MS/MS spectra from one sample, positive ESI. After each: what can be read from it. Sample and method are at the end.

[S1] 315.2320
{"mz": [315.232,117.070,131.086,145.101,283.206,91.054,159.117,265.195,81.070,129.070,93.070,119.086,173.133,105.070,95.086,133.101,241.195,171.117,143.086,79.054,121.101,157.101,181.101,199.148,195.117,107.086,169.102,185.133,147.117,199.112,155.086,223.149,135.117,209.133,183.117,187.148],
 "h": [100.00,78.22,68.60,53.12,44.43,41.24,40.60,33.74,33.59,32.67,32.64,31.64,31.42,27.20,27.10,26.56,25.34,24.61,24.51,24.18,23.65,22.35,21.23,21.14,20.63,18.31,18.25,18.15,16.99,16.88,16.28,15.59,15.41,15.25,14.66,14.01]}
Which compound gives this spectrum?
Tentatively the lipid FA 20:5;O methyl ester (C21H32O3, [M+H-H2O]+). Retention 10.9 min.
Fragment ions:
  m/z 315.232 C21H31O2+ precursor
  m/z 283.206 C20H27O+ (CH4O lost)
  m/z 265.195 C20H25+ (CH6O2 lost)
  m/z 241.195 C18H25+ (C3H6O2 lost)
  m/z 199.148 C15H19+ (C6H12O2 lost)
  m/z 199.112 C14H15O+ (C7H16O lost)
  m/z 187.148 C14H19+ (C7H12O2 lost)
  m/z 185.133 C14H17+ (C7H14O2 lost)
  m/z 183.117 C14H15+ (C7H16O2 lost)
  m/z 173.133 C13H17+ (C8H14O2 lost)
  m/z 171.117 C13H15+ (C8H16O2 lost)
  m/z 169.102 C13H13+ (C8H18O2 lost)
  m/z 159.117 C12H15+ (C9H16O2 lost)
  m/z 157.101 C12H13+ (C9H18O2 lost)
  m/z 155.086 C12H11+ (C9H20O2 lost)
  m/z 147.117 C11H15+ (C10H16O2 lost)
  m/z 145.101 C11H13+ (C10H18O2 lost)
  m/z 143.086 C11H11+ (C10H20O2 lost)
  m/z 135.117 C10H15+ (C11H16O2 lost)
  m/z 133.101 C10H13+ (C11H18O2 lost)
  m/z 131.086 C10H11+ (C11H20O2 lost)
  m/z 129.070 C10H9+ (C11H22O2 lost)
  m/z 121.101 C9H13+ (C12H18O2 lost)
  m/z 119.086 C9H11+ (C12H20O2 lost)
  m/z 117.070 C9H9+ (C12H22O2 lost)
  m/z 107.086 C8H11+
  m/z 105.070 C8H9+
  m/z 95.086 C7H11+
  m/z 93.070 C7H9+
  m/z 91.054 C7H7+
  m/z 81.070 C6H9+
  m/z 79.054 C6H7+

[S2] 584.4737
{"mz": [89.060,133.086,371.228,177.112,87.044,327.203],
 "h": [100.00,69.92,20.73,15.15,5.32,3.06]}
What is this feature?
[M+NH4]+ of C30H62O9; a weak lead is CCCCCCCCCCCCCCOCCOCCOCCOCCOCCOCCOCCOCCO or something close to it. Retention 11.0 min.
Fragment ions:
  m/z 371.228 C16H35O9+
  m/z 177.112 C8H17O4+
  m/z 133.086 C6H13O3+
  m/z 89.060 C4H9O2+
  m/z 87.044 C4H7O2+
Candidates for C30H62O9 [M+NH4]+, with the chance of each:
  CCCCCCCCCCCCCCOCCOCCOCCOCCOCCOCCOCCOCCO 60%
  something else 40%

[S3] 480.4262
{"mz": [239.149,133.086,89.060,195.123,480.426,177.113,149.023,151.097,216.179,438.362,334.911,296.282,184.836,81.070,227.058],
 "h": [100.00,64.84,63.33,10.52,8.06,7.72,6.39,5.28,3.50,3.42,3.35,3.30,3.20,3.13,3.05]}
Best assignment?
[M+NH4]+ of C26H54O6; a weak lead is 2-[2-[2-[2-(2-hexadecoxyethoxy)ethoxy]ethoxy]ethoxy]ethanol, CCCCCCCCCCCCCCCCOCCOCCOCCOCCOCCO or something close to it. Retention 11.1 min.
Fragment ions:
  m/z 480.426 C26H58NO6+ precursor
  m/z 239.149 C10H23O6+
  m/z 195.123 C8H19O5+
  m/z 151.097 C6H15O4+
Candidates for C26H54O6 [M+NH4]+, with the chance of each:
  2-[2-[2-[2-(2-hexadecoxyethoxy)ethoxy]ethoxy]ethoxy]ethanol, CCCCCCCCCCCCCCCCOCCOCCOCCOCCOCCO 55%
  CCCCCCCCCCCCCCC(C)OCCOCCOCCOCCOCCO (in silico) 4%
  something else 41%

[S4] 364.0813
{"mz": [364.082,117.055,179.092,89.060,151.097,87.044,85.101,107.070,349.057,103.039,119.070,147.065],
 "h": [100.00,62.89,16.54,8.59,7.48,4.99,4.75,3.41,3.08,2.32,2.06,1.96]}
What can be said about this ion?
Low-mass fragments fit 151.097 C6H15O4+, 117.055 C5H9O3+, 107.070 C4H11O3+, 89.060 C4H9O2+, 87.044 C4H7O2+, 85.101 C6H13+. No formula scored well. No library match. Retention 11.0 min.

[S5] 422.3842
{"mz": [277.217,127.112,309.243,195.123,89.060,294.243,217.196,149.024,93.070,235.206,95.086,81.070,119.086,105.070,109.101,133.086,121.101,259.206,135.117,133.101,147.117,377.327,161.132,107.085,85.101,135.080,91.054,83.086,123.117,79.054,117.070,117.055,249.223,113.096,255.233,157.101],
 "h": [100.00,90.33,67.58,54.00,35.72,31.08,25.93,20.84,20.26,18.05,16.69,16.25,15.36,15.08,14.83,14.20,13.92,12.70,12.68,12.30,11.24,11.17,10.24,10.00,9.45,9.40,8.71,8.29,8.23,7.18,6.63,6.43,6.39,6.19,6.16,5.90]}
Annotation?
C23H52NO5+; most likely C23H48O5 as [M+NH4]+. No structure assigned. This scan alone may not settle the call. Retention 10.9 min.
Fragment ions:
  m/z 377.327 C21H45O5+ (C2H7N lost)
  m/z 217.196 C16H25+
  m/z 195.123 C8H19O5+
  m/z 161.132 C12H17+
  m/z 147.117 C11H15+
  m/z 135.117 C10H15+
  m/z 135.080 C9H11O+
  m/z 133.101 C10H13+
  m/z 127.112 C8H15O+
  m/z 123.117 C9H15+
  m/z 121.101 C9H13+
  m/z 119.086 C9H11+
  m/z 117.070 C9H9+
  m/z 117.055 C5H9O3+
  m/z 113.096 C7H13O+
  m/z 109.101 C8H13+
  m/z 107.085 C8H11+
  m/z 105.070 C8H9+
  m/z 95.086 C7H11+
  m/z 93.070 C7H9+
  m/z 91.054 C7H7+
  m/z 85.101 C6H13+
  m/z 83.086 C6H11+
  m/z 81.070 C6H9+
  m/z 79.054 C6H7+
Candidates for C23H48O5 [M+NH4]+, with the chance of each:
  2-[2-[2-(2-pentadecoxyethoxy)ethoxy]ethoxy]ethanol, CCCCCCCCCCCCCCCOCCOCCOCCOCCO 39%
  something else 61%

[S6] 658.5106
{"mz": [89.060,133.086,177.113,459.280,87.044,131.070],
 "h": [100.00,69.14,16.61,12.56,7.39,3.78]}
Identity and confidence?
C33H72NO11+; most likely C33H68O11 as [M+NH4]+. No structure assigned. Class: Organooxygen compounds. Retention 10.8 min.
Fragment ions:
  m/z 459.280 C20H43O11+ (C13H29N lost)
  m/z 177.113 C8H17O4+
  m/z 133.086 C6H13O3+
  m/z 89.060 C4H9O2+
  m/z 87.044 C4H7O2+
Candidates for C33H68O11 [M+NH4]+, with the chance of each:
  C13-Alcohol-10-ethoxylate, CCCCCCCCCCCCCOCCOCCOCCOCCOCCOCCOCCOCCOCCOCCO 23%
  CCCCCCCCCCCC(C)OCCOCCOCCOCCOCCOCCOCCOCCOCCOCCO 20%
  CC(C)CCCCCCCCCCOCCOCCOCCOCCOCCOCCOCCOCCOCCOCCO 5%
  something else 52%

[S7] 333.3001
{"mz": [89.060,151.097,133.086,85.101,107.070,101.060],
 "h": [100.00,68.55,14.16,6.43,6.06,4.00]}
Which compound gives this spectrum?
[M+H]+ of C19H40O4; a weak lead is 2-[2-(2-tridecoxyethoxy)ethoxy]ethanol, CCCCCCCCCCCCCOCCOCCOCCO or something close to it. Class: Organooxygen compounds. Retention 10.9 min.
Fragment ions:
  m/z 151.097 C6H15O4+ (C13H26 lost)
  m/z 107.070 C4H11O3+
  m/z 85.101 C6H13+
Candidates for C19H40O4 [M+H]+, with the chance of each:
  2-[2-(2-tridecoxyethoxy)ethoxy]ethanol, CCCCCCCCCCCCCOCCOCCOCCO 51%
  something else 49%

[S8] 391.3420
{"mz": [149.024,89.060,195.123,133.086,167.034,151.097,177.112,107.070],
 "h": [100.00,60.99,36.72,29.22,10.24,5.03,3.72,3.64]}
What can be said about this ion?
The ion is C22H47O5+. Retention 11.1 min.
Fragment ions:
  m/z 195.123 C8H19O5+ (C14H28 lost)
  m/z 151.097 C6H15O4+

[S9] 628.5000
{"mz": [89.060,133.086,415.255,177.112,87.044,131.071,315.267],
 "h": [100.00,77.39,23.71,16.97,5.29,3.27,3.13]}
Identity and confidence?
[M+NH4]+ of C32H66O10; a weak lead is CCCCCCCCCCCCCCOCCOCCOCCOCCOCCOCCOCCOCCOCCO or something close to it. Retention 11.0 min.
Fragment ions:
  m/z 415.255 C18H39O10+
  m/z 177.112 C8H17O4+
  m/z 133.086 C6H13O3+
  m/z 89.060 C4H9O2+
  m/z 87.044 C4H7O2+
Candidates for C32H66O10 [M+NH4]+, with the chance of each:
  CCCCCCCCCCCCCCOCCOCCOCCOCCOCCOCCOCCOCCOCCO 65%
  something else 35%

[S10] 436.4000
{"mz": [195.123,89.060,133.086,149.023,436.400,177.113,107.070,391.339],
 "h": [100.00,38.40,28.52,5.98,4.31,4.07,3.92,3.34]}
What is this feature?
[M+NH4]+ of C24H50O5; a weak lead is 2-[2-[2-(2-hexadecoxyethoxy)ethoxy]ethoxy]ethanol, CCCCCCCCCCCCCCCCOCCOCCOCCOCCO or something close to it. Retention 11.1 min.
Fragment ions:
  m/z 436.400 C24H54NO5+ precursor
  m/z 195.123 C8H19O5+
Candidates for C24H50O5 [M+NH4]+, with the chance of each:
  2-[2-[2-(2-hexadecoxyethoxy)ethoxy]ethoxy]ethanol, CCCCCCCCCCCCCCCCOCCOCCOCCOCCO 52%
  something else 48%

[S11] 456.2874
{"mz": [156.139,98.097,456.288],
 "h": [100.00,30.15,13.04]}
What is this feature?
Low-mass fragments fit 156.139 C9H18NO+, 98.097 C6H12N+. No formula scored well. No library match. Retention 11.0 min.

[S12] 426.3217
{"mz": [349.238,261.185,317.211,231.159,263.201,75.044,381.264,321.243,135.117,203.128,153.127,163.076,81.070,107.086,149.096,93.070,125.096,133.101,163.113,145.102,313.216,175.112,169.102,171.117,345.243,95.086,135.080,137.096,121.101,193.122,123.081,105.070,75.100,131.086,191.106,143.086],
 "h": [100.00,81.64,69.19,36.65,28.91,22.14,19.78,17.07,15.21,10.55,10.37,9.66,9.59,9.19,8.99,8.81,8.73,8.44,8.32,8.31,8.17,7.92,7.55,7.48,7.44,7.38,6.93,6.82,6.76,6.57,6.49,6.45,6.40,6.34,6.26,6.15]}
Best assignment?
Ion formula probably C24H44NO5+. Retention 10.9 min.
Fragment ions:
  m/z 381.264 C22H37O5+ (C2H7N lost)
  m/z 349.238 C21H33O4+ (C3H11NO lost)
  m/z 345.243 C22H33O3+ (C2H11NO2 lost)
  m/z 321.243 C20H33O3+ (C4H11NO2 lost)
  m/z 313.216 C21H29O2+ (C3H15NO3 lost)
  m/z 263.201 C17H27O2+ (C7H17NO3 lost)
  m/z 231.159 C12H23O4+ (C12H21NO lost)
  m/z 203.128 C10H19O4+
  m/z 193.122 C12H17O2+
  m/z 191.106 C12H15O2+
  m/z 175.112 C12H15O+
  m/z 171.117 C13H15+
  m/z 169.102 C13H13+
  m/z 163.113 C11H15O+
  m/z 163.076 C10H11O2+
  m/z 153.127 C10H17O+
  m/z 149.096 C10H13O+
  m/z 145.102 C11H13+
  m/z 143.086 C11H11+
  m/z 137.096 C9H13O+
  m/z 135.117 C10H15+
  m/z 135.080 C9H11O+
  m/z 133.101 C10H13+
  m/z 131.086 C10H11+
  m/z 125.096 C8H13O+
  m/z 123.081 C8H11O+
  m/z 121.101 C9H13+
  m/z 107.086 C8H11+
  m/z 105.070 C8H9+
  m/z 95.086 C7H11+
  m/z 93.070 C7H9+
  m/z 81.070 C6H9+
  m/z 75.044 C3H7O2+

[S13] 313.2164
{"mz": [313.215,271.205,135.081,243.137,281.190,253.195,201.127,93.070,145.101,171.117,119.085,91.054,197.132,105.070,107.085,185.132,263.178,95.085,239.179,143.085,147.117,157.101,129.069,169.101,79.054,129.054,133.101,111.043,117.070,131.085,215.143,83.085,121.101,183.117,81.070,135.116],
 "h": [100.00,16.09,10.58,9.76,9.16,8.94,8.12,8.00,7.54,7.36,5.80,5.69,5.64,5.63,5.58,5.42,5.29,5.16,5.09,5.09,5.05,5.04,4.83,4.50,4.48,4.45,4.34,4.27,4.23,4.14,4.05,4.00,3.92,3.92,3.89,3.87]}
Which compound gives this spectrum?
The ion is C21H29O2+. Retention 10.8 min.
Fragment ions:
  m/z 313.215 C21H29O2+ precursor
  m/z 281.190 C20H25O+ (CH4O lost)
  m/z 253.195 C19H25+ (C2H4O2 lost)
  m/z 239.179 C18H23+ (C3H6O2 lost)
  m/z 215.143 C15H19O+ (C6H10O lost)
  m/z 201.127 C14H17O+ (C7H12O lost)
  m/z 183.117 C14H15+ (C7H14O2 lost)
  m/z 171.117 C13H15+ (C8H14O2 lost)
  m/z 169.101 C13H13+ (C8H16O2 lost)
  m/z 157.101 C12H13+ (C9H16O2 lost)
  m/z 147.117 C11H15+ (C10H14O2 lost)
  m/z 145.101 C11H13+ (C10H16O2 lost)
  m/z 143.085 C11H11+ (C10H18O2 lost)
  m/z 135.116 C10H15+ (C11H14O2 lost)
  m/z 135.081 C9H11O+ (C12H18O lost)
  m/z 133.101 C10H13+ (C11H16O2 lost)
  m/z 131.085 C10H11+ (C11H18O2 lost)
  m/z 129.069 C10H9+ (C11H20O2 lost)
  m/z 121.101 C9H13+ (C12H16O2 lost)
  m/z 119.085 C9H11+ (C12H18O2 lost)
  m/z 117.070 C9H9+ (C12H20O2 lost)
  m/z 111.043 C6H7O2+
  m/z 107.085 C8H11+
  m/z 105.070 C8H9+
  m/z 95.085 C7H11+
  m/z 93.070 C7H9+
  m/z 91.054 C7H7+
  m/z 83.085 C6H11+
  m/z 81.070 C6H9+
  m/z 79.054 C6H7+

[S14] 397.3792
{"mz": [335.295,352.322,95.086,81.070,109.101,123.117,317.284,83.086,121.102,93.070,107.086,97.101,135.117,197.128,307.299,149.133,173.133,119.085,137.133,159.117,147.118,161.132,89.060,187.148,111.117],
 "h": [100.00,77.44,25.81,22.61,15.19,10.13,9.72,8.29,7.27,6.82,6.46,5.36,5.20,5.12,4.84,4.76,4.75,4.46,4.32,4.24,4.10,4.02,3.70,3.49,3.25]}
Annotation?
Neutral losses: C2H7N to 352.322. Low-mass fragments fit 135.117 C10H15+, 123.117 C9H15+, 121.102 C9H13+, 109.101 C8H13+, 107.086 C8H11+, 97.101 C7H13+, 95.086 C7H11+, 93.070 C7H9+, 83.086 C6H11+, 81.070 C6H9+. Formula candidates: C24H49N2O2+ (score 0.24, explains 75%). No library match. Retention 10.9 min.

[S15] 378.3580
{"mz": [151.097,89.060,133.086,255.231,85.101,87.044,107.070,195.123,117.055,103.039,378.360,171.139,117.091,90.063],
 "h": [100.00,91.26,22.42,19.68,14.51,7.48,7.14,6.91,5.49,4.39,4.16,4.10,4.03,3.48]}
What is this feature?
[M+NH4]+ of C21H44O4; a weak lead is 2-[2-(2-pentadecoxyethoxy)ethoxy]ethanol, CCCCCCCCCCCCCCCOCCOCCOCCO or something close to it. Retention 10.9 min.
Fragment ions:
  m/z 378.360 C21H48NO4+ precursor
  m/z 171.139 C10H19O2+
  m/z 151.097 C6H15O4+
  m/z 117.091 C6H13O2+
  m/z 117.055 C5H9O3+
  m/z 107.070 C4H11O3+
  m/z 103.039 C4H7O3+
  m/z 87.044 C4H7O2+
  m/z 85.101 C6H13+
Candidates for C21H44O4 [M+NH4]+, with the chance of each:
  2-[2-(2-pentadecoxyethoxy)ethoxy]ethanol, CCCCCCCCCCCCCCCOCCOCCOCCO 64%
  something else 36%

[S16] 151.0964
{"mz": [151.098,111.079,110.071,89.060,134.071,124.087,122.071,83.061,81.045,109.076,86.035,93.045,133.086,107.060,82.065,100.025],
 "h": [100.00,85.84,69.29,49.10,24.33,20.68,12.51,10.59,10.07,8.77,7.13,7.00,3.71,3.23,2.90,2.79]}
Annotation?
The ion is C6H15O4+. This scan alone may not settle the call. Some main peaks are unassigned, so the spectrum may be mixed. Retention 10.9 min.

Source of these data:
Source given for the study: Ocean Environmental Samples
Acquired on: Q Exactive
Method: Q Exactive
Data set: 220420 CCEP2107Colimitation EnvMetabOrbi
Tags: Ocean
